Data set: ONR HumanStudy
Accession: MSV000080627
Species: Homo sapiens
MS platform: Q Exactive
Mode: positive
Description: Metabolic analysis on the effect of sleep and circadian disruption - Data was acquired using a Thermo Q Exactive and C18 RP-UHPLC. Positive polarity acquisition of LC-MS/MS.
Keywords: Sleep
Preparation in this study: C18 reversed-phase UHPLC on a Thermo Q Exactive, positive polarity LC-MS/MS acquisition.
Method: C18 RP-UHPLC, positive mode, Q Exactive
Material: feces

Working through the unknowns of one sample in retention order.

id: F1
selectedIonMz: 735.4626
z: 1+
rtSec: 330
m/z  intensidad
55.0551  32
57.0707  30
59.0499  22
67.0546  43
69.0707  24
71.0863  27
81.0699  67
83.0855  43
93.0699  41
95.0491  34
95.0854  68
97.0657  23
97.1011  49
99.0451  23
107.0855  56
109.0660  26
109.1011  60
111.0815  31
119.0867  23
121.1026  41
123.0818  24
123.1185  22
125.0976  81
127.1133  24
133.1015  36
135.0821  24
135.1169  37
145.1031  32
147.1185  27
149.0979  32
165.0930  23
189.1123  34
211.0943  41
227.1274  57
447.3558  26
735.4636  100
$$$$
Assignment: The ion is C39H68NaO11+. This ion alone may not settle the call.
Fragment ions: 55.0551 = C4H7+; 57.0707 = C4H9+; 59.0499 = C3H7O+; 67.0546 = C5H7+; 69.0707 = C5H9+; 71.0863 = C5H11+; 81.0699 = C6H9+; 83.0855 = C6H11+; 93.0699 = C7H9+; 95.0491 = C6H7O+; 95.0854 = C7H11+; 97.0657 = C6H9O+; 97.1011 = C7H13+; 99.0451 = C5H7O2+; 107.0855 = C8H11+; 109.1011 = C8H13+; 111.0815 = C7H11O+; 133.1015 = C10H13+; 135.1169 = C10H15+; 189.1123 = C9H17O4+; 211.0943 = C9H16NaO4+; 227.1274 = C12H19O4+; 735.4636 = precursor

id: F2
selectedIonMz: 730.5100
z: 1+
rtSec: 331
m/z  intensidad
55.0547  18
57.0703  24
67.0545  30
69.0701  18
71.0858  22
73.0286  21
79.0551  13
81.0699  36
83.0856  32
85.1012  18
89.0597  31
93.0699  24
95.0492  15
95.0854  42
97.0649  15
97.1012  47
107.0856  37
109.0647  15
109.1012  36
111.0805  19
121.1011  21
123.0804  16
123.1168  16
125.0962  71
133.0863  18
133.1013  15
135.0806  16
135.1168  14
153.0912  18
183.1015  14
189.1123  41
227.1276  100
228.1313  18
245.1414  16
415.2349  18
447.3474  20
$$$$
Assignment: Tentative composition C39H72NO11+.
Fragment ions: 55.0547 = C4H7+; 57.0703 = C4H9+; 67.0545 = C5H7+; 69.0701 = C5H9+; 71.0858 = C5H11+; 73.0286 = C3H5O2+; 79.0551 = C6H7+; 81.0699 = C6H9+; 83.0856 = C6H11+; 85.1012 = C6H13+; 93.0699 = C7H9+; 95.0492 = C6H7O+; 95.0854 = C7H11+; 97.0649 = C6H9O+; 97.1012 = C7H13+; 107.0856 = C8H11+; 109.0647 = C7H9O+; 109.1012 = C8H13+; 111.0805 = C7H11O+; 123.1168 = C9H15+; 133.1013 = C10H13+; 135.0806 = C9H11O+; 135.1168 = C10H15+; 153.0912 = C9H13O2+; 183.1015 = C10H15O3+; 189.1123 = C9H17O4+; 227.1276 = C12H19O4+; 245.1414 = C15H19NO2+•; 415.2349 = C21H35O8+; 447.3474 = C28H47O4+

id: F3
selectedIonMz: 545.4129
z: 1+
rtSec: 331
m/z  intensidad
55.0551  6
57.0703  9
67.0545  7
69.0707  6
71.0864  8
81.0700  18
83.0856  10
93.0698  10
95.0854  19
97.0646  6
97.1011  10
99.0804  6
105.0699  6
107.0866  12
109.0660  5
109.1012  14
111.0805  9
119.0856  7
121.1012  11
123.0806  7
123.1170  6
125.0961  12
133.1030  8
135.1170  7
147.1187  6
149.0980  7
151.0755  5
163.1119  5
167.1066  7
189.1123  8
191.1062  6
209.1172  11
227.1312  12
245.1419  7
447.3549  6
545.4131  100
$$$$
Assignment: Fragments with one fitting formula: 135.1170 C10H15+, 123.1170 C9H15+, 119.0856 C9H11+, 109.1012 C8H13+, 107.0866 C8H11+, 105.0699 C8H9+, 97.1011 C7H13+, 95.0854 C7H11+, 93.0698 C7H9+, 83.0856 C6H11+, 81.0700 C6H9+, 71.0864 C5H11+, 69.0707 C5H9+, 67.0545 C5H7+, 57.0703 C4H9+, 55.0551 C4H7+. No formula scored well. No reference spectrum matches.

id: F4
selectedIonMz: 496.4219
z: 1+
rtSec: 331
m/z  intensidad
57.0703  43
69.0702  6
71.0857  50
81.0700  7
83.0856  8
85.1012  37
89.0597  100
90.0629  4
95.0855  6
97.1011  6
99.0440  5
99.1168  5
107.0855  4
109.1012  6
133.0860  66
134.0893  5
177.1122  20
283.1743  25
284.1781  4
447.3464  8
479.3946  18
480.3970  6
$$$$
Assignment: Tentatively 3,6,9,12,15,18-Hexaoxadotriacontan-1-ol, CCCCCCCCCCCCCCOCCOCCOCCOCCOCCOCCO or a related isomer (C26H54O7, [M+NH4]+). Likely class: Organooxygen compounds.
Fragment ions: 57.0703 = C4H9+; 69.0702 = C5H9+; 71.0857 = C5H11+; 81.0700 = C6H9+; 83.0856 = C6H11+; 85.1012 = C6H13+; 95.0855 = C7H11+; 97.1011 = C7H13+; 99.0440 = C5H7O2+; 99.1168 = C7H15+; 107.0855 = C8H11+; 109.1012 = C8H13+; 283.1743 = C12H27O7+; 479.3946 = C26H55O7+ loss of NH3
Structure candidates for C26H54O7 [M+NH4]+, most likely first: 56% 3,6,9,12,15,18-Hexaoxadotriacontan-1-ol, CCCCCCCCCCCCCCOCCOCCOCCOCCOCCOCCO; 44% not listed

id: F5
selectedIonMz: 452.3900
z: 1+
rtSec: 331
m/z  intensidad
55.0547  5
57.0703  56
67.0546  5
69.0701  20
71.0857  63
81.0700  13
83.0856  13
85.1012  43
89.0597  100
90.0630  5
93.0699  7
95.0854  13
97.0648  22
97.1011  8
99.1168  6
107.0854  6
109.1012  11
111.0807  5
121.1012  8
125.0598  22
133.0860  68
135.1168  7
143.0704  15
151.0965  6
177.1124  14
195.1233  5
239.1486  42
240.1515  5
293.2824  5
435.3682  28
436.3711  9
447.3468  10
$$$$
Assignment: Tentatively CCCCCCCCCCCCCCOCCOCCOCCOCCOCCO or a related isomer (C24H50O6, [M+NH4]+). Likely class: Organooxygen compounds.
Fragment ions: 55.0547 = C4H7+; 57.0703 = C4H9+; 67.0546 = C5H7+; 69.0701 = C5H9+; 71.0857 = C5H11+; 81.0700 = C6H9+; 83.0856 = C6H11+; 85.1012 = C6H13+; 93.0699 = C7H9+; 95.0854 = C7H11+; 97.0648 = C6H9O+; 97.1011 = C7H13+; 99.1168 = C7H15+; 107.0854 = C8H11+; 109.1012 = C8H13+; 111.0807 = C7H11O+; 125.0598 = C7H9O2+; 135.1168 = C10H15+; 143.0704 = C7H11O3+; 151.0965 = C6H15O4+; 195.1233 = C8H19O5+; 239.1486 = C10H23O6+; 435.3682 = C24H51O6+ loss of NH3
Structure candidates for C24H50O6 [M+NH4]+, most likely first: 53% CCCCCCCCCCCCCCOCCOCCOCCOCCOCCO; 47% not listed

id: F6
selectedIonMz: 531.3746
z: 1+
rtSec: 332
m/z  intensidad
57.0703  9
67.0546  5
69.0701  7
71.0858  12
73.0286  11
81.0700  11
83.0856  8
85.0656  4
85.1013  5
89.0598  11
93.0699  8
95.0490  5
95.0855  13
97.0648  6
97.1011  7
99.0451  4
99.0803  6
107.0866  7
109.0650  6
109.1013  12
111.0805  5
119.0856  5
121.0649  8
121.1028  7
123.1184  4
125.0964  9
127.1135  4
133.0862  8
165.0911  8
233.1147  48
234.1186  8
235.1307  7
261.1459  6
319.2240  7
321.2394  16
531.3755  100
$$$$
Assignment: Fragments with one fitting formula: 119.0856 C9H11+, 109.1013 C8H13+, 107.0866 C8H11+, 99.0451 C5H7O2+, 97.1011 C7H13+, 95.0855 C7H11+, 93.0699 C7H9+, 89.0598 C4H9O2+, 85.1013 C6H13+, 85.0656 C5H9O+, 83.0856 C6H11+, 81.0700 C6H9+, 73.0286 C3H5O2+, 71.0858 C5H11+, 69.0701 C5H9+, 67.0546 C5H7+, 57.0703 C4H9+. Candidate ion formulas, none certain: C26H51N4O7+ 0.09. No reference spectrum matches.

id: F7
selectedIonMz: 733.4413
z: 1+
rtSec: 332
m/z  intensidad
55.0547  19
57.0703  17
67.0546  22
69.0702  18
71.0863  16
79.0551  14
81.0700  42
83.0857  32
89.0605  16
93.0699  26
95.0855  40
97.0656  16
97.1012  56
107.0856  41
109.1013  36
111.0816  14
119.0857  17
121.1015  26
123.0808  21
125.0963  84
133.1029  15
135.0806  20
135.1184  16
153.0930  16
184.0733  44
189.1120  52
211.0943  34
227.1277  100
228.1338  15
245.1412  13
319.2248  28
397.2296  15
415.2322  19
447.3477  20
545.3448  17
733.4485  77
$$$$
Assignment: Fragments with one fitting formula: 119.0857 C9H11+, 111.0816 C7H11O+, 109.1013 C8H13+, 107.0856 C8H11+, 97.1012 C7H13+, 97.0656 C6H9O+, 95.0855 C7H11+, 93.0699 C7H9+, 89.0605 C4H9O2+, 83.0857 C6H11+, 81.0700 C6H9+, 79.0551 C6H7+, 71.0863 C5H11+, 69.0702 C5H9+, 67.0546 C5H7+, 57.0703 C4H9+, 55.0547 C4H7+. No formula scored well. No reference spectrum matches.

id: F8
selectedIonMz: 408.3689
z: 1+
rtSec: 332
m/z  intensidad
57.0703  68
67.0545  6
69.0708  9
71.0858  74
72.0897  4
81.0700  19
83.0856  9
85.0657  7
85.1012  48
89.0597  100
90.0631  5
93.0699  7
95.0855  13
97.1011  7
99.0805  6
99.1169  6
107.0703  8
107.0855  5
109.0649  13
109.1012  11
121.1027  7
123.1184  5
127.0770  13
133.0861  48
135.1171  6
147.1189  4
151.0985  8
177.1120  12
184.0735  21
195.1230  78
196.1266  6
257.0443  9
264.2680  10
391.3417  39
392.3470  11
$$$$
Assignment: Tentatively 2-[2-[2-(2-tetradecoxyethoxy)ethoxy]ethoxy]ethanol, CCCCCCCCCCCCCCOCCOCCOCCOCCO or a related isomer (C22H46O5, [M+NH4]+). Likely class: Organooxygen compounds.
Fragment ions: 57.0703 = C4H9+; 67.0545 = C5H7+; 69.0708 = C5H9+; 71.0858 = C5H11+; 81.0700 = C6H9+; 83.0856 = C6H11+; 85.0657 = C5H9O+; 85.1012 = C6H13+; 93.0699 = C7H9+; 95.0855 = C7H11+; 97.1011 = C7H13+; 99.0805 = C6H11O+; 99.1169 = C7H15+; 107.0703 = C4H11O3+; 107.0855 = C8H11+; 109.0649 = C7H9O+; 109.1012 = C8H13+; 135.1171 = C10H15+; 195.1230 = C8H19O5+; 391.3417 = C22H47O5+ loss of NH3
Structure candidates for C22H46O5 [M+NH4]+, most likely first: 66% 2-[2-[2-(2-tetradecoxyethoxy)ethoxy]ethoxy]ethanol, CCCCCCCCCCCCCCOCCOCCOCCOCCO; 34% not listed

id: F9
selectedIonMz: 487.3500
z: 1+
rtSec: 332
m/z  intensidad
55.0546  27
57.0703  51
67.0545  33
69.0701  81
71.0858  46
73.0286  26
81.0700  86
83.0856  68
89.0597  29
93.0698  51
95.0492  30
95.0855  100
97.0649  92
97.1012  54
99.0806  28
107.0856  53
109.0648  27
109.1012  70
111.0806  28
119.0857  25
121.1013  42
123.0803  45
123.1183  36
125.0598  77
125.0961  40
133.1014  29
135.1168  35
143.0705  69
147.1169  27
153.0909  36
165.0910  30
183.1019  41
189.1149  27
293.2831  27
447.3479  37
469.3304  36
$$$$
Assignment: Fragments with one fitting formula: 147.1169 C11H15+, 135.1168 C10H15+, 133.1014 C10H13+, 119.0857 C9H11+, 109.1012 C8H13+, 107.0856 C8H11+, 97.1012 C7H13+, 95.0855 C7H11+, 93.0698 C7H9+, 89.0597 C4H9O2+, 83.0856 C6H11+, 81.0700 C6H9+, 73.0286 C3H5O2+, 71.0858 C5H11+, 69.0701 C5H9+, 67.0545 C5H7+, 57.0703 C4H9+, 55.0546 C4H7+. No formula scored well. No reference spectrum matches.

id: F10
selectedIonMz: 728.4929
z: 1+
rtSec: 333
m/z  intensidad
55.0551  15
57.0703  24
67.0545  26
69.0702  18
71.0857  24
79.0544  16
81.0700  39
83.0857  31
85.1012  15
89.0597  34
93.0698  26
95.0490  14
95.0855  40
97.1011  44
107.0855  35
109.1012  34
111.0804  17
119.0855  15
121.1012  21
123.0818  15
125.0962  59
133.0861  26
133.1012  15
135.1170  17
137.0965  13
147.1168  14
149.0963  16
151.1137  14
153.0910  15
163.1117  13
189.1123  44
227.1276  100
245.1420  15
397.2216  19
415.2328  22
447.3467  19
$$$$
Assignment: Tentative composition C39H70NO11+.
Fragment ions: 55.0551 = C4H7+; 57.0703 = C4H9+; 67.0545 = C5H7+; 69.0702 = C5H9+; 71.0857 = C5H11+; 79.0544 = C6H7+; 81.0700 = C6H9+; 83.0857 = C6H11+; 85.1012 = C6H13+; 93.0698 = C7H9+; 95.0490 = C6H7O+; 95.0855 = C7H11+; 97.1011 = C7H13+; 107.0855 = C8H11+; 109.1012 = C8H13+; 111.0804 = C7H11O+; 119.0855 = C9H11+; 133.1012 = C10H13+; 135.1170 = C10H15+; 137.0965 = C9H13O+; 147.1168 = C11H15+; 149.0963 = C10H13O+; 153.0910 = C9H13O2+; 163.1117 = C11H15O+; 189.1123 = C9H17O4+; 227.1276 = C12H19O4+; 245.1420 = C15H19NO2+•; 397.2216 = C21H33O7+; 415.2328 = C21H35O8+; 447.3467 = C28H47O4+

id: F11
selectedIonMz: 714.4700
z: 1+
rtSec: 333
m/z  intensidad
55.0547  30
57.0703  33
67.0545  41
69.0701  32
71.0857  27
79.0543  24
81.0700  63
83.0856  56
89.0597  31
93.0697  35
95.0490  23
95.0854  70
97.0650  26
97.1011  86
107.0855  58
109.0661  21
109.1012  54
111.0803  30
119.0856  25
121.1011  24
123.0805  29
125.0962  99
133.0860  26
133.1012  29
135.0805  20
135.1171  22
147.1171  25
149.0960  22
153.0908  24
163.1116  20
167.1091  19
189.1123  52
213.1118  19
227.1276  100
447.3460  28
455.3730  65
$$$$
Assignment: Fragments with one fitting formula: 147.1171 C11H15+, 135.1171 C10H15+, 133.1012 C10H13+, 119.0856 C9H11+, 109.1012 C8H13+, 107.0855 C8H11+, 97.1011 C7H13+, 95.0854 C7H11+, 93.0697 C7H9+, 89.0597 C4H9O2+, 83.0856 C6H11+, 81.0700 C6H9+, 79.0543 C6H7+, 71.0857 C5H11+, 69.0701 C5H9+, 67.0545 C5H7+, 57.0703 C4H9+, 55.0547 C4H7+. Candidate ion formulas, none certain: C38H69NO9P+ 0.23. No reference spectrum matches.

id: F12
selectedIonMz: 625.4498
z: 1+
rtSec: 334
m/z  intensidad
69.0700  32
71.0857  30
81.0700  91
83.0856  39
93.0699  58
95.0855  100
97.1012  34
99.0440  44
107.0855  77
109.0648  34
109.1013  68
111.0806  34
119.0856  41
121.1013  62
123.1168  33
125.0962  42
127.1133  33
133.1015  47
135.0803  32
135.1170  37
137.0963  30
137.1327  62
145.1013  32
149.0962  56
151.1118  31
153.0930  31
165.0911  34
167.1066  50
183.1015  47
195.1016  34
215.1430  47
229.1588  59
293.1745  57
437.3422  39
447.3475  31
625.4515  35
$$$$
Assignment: Tentative composition C32H65O11+. This ion alone may not settle the call.
Fragment ions: 69.0700 = C5H9+; 71.0857 = C5H11+; 81.0700 = C6H9+; 83.0856 = C6H11+; 93.0699 = C7H9+; 95.0855 = C7H11+; 97.1012 = C7H13+; 99.0440 = C5H7O2+; 107.0855 = C8H11+; 109.0648 = C7H9O+; 109.1013 = C8H13+; 111.0806 = C7H11O+; 119.0856 = C9H11+; 123.1168 = C9H15+; 133.1015 = C10H13+; 135.0803 = C9H11O+; 135.1170 = C10H15+; 137.0963 = C9H13O+; 137.1327 = C10H17+; 145.1013 = C11H13+; 149.0962 = C10H13O+; 151.1118 = C10H15O+; 165.0911 = C10H13O2+; 167.1066 = C10H15O2+; 183.1015 = C10H15O3+; 195.1016 = C11H15O3+; 215.1430 = C15H19O+; 229.1588 = C16H21O+; 293.1745 = C17H25O4+; 625.4515 = precursor

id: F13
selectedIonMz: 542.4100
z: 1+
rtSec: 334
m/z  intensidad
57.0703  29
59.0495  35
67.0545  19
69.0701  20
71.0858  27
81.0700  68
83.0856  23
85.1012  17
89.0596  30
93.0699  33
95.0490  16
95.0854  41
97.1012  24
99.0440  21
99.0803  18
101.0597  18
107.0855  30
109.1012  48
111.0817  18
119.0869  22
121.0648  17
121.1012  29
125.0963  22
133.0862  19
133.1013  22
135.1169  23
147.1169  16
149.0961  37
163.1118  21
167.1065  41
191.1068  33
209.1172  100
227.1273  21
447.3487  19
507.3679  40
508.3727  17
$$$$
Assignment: Fragments with one fitting formula: 147.1169 C11H15+, 135.1169 C10H15+, 133.1013 C10H13+, 109.1012 C8H13+, 107.0855 C8H11+, 97.1012 C7H13+, 95.0854 C7H11+, 93.0699 C7H9+, 89.0596 C4H9O2+, 85.1012 C6H13+, 83.0856 C6H11+, 81.0700 C6H9+, 71.0858 C5H11+, 69.0701 C5H9+, 67.0545 C5H7+, 59.0495 C3H7O+, 57.0703 C4H9+. No formula scored well. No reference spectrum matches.

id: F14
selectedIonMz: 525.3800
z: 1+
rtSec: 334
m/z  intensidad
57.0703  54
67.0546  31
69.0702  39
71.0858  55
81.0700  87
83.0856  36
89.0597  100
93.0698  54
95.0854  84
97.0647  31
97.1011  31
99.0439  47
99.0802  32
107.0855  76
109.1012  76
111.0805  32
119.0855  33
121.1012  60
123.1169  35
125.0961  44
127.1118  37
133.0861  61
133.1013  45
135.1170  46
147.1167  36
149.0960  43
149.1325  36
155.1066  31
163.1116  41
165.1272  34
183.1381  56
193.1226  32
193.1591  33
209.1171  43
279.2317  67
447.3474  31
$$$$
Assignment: Fragments with one fitting formula: 149.1325 C11H17+, 147.1167 C11H15+, 135.1170 C10H15+, 133.1013 C10H13+, 123.1169 C9H15+, 119.0855 C9H11+, 109.1012 C8H13+, 107.0855 C8H11+, 97.1011 C7H13+, 95.0854 C7H11+, 93.0698 C7H9+, 89.0597 C4H9O2+, 83.0856 C6H11+, 81.0700 C6H9+, 71.0858 C5H11+, 69.0702 C5H9+, 67.0546 C5H7+, 57.0703 C4H9+. Candidate ion formulas, none certain: C30H53O7+ 0.40. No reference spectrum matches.

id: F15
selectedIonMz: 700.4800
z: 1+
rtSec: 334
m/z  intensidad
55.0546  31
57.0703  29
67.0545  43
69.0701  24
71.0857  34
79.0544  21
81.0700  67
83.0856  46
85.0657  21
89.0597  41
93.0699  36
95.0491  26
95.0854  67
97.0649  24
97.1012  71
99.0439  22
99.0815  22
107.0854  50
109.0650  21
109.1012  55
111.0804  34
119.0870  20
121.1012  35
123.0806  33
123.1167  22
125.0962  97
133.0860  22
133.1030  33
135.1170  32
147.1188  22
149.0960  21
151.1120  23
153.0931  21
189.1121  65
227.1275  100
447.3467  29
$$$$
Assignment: Fragments with one fitting formula: 135.1170 C10H15+, 123.1167 C9H15+, 109.1012 C8H13+, 107.0854 C8H11+, 99.0815 C6H11O+, 97.1012 C7H13+, 95.0854 C7H11+, 93.0699 C7H9+, 89.0597 C4H9O2+, 85.0657 C5H9O+, 83.0856 C6H11+, 81.0700 C6H9+, 79.0544 C6H7+, 71.0857 C5H11+, 69.0701 C5H9+, 67.0545 C5H7+, 57.0703 C4H9+, 55.0546 C4H7+. Candidate ion formulas, none certain: C38H70NO8S+ 0.11. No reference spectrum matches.

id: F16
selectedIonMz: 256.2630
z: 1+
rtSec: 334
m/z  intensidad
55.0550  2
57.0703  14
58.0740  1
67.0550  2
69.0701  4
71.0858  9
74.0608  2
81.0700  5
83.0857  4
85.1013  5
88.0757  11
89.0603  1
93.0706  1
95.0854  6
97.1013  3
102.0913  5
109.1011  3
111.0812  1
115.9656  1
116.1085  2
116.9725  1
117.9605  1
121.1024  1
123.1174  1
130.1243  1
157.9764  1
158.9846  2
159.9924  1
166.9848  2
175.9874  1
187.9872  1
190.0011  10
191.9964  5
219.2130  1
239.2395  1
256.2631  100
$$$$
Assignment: Tentatively Palmitamide, CCCCCCCCCCCCCCCC(N)=O or a related isomer (C16H33NO, [M+H]+). Likely class: Fatty Acyls.
Fragment ions: 55.0550 = C4H7+; 57.0703 = C4H9+; 67.0550 = C5H7+; 69.0701 = C5H9+; 71.0858 = C5H11+; 74.0608 = C3H8NO+; 81.0700 = C6H9+; 83.0857 = C6H11+; 85.1013 = C6H13+; 88.0757 = C4H10NO+; 93.0706 = C7H9+; 95.0854 = C7H11+; 97.1013 = C7H13+; 102.0913 = C5H12NO+; 109.1011 = C8H13+; 111.0812 = C7H11O+; 123.1174 = C9H15+; 256.2631 = precursor
Structure candidates for C16H33NO [M+H]+, most likely first: 55% Palmitamide, CCCCCCCCCCCCCCCC(N)=O; 45% not listed
